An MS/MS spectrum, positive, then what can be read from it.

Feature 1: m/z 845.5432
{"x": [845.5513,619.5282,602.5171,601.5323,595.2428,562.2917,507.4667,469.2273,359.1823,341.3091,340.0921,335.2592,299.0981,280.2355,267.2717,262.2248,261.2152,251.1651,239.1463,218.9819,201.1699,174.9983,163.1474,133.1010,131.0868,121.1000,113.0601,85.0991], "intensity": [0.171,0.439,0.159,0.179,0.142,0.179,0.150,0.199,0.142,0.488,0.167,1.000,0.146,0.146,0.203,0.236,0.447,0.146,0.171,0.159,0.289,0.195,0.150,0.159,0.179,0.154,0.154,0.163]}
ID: Fragments with one fitting formula: 163.1474 C12H19+, 133.1010 C10H13+, 113.0601 C6H9O2+. tR 699 s.

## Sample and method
Species: Citrus sinensis
Instrument: maXis 4G
Preparation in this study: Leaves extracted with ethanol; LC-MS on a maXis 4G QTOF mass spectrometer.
Material: leaf
Extract: ethanol
Method: maXis 4G LC-MS
Data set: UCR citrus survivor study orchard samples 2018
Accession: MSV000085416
